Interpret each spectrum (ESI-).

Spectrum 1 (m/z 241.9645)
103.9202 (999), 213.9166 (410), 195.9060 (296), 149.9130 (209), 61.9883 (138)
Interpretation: Likely inorganic or metal-containing ion. (p = 0.80) The spectrum may be mixed. RT = 1.9 min Energy setting: 57.

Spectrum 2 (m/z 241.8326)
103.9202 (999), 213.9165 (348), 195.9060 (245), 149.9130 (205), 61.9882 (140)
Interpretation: Likely inorganic or metal-containing ion. (p = 0.80) The spectrum may be mixed. RT = 2.0 min Energy setting: 57.

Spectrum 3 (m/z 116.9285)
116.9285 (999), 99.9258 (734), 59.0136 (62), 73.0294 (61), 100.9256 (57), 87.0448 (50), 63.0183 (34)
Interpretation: No annotation. RT = 1.6 min Energy setting: 57.

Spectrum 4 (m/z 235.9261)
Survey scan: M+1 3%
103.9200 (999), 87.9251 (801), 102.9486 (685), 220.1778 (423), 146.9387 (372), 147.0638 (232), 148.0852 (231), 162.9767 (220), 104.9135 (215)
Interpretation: Likely inorganic or metal-containing ion. (p = 0.80). RT = 1.7 min Energy setting: 57.

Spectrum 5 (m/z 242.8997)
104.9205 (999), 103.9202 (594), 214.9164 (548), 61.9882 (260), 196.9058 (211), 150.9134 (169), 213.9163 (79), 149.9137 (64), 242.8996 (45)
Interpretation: Likely inorganic or metal-containing ion. (p = 0.80). RT = 1.8 min Energy setting: 57.

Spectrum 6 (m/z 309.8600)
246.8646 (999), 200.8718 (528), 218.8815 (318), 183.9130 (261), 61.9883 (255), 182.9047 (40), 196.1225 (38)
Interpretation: Likely inorganic or metal-containing ion. (p = 0.80). RT = 2.1 min Energy setting: 57.

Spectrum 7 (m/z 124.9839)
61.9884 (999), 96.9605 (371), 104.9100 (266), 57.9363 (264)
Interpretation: Likely inorganic or metal-containing ion. (p = 0.65). RT = 1.9 min Energy setting: 57.

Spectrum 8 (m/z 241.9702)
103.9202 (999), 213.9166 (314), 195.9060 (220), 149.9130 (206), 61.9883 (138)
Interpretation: Likely inorganic or metal-containing ion. (p = 0.80) The spectrum may be mixed. RT = 1.9 min Energy setting: 57.

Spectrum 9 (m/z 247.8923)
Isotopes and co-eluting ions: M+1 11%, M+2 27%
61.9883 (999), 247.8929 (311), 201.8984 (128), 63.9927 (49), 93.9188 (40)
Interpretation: Likely inorganic or metal-containing ion. A better scan would help confirm this. (p = 0.78). RT = 2.0 min Energy setting: 57.

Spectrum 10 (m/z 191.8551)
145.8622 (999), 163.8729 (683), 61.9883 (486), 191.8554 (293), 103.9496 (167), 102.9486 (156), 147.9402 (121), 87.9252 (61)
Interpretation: Likely inorganic or metal-containing ion. (p = 0.80). RT = 1.7 min Energy setting: 57.

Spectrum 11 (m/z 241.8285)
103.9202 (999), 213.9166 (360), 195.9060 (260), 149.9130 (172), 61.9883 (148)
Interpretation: Likely inorganic or metal-containing ion. (p = 0.80) The spectrum may be mixed. RT = 1.9 min Energy setting: 57.

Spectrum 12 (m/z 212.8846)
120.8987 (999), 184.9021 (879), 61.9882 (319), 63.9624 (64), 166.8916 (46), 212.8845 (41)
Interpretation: Likely inorganic or metal-containing ion. (p = 0.80). RT = 1.8 min Energy setting: 57.

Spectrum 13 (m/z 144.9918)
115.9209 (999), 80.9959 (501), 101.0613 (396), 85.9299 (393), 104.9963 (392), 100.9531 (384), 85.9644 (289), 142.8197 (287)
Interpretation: Ion formula probably C3HF4O2-. A better scan would help confirm this. Some main peaks are unassigned, so the spectrum may be mixed. The spectrum may be mixed. RT = 1.7 min Energy setting: 57.

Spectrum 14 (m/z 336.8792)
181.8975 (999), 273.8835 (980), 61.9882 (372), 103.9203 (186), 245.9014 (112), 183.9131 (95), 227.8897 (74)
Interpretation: Likely inorganic or metal-containing ion. (p = 0.80). RT = 2.2 min Energy setting: 57.

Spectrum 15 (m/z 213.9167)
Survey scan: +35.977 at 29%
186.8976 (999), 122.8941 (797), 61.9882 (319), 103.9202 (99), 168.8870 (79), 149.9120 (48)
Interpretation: Likely inorganic or metal-containing ion. (p = 0.80). RT = 1.9 min Energy setting: 57.

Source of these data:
MS platform: Thermo Q Exactive HF hybrid Orbitrap
Run type: blank
Project: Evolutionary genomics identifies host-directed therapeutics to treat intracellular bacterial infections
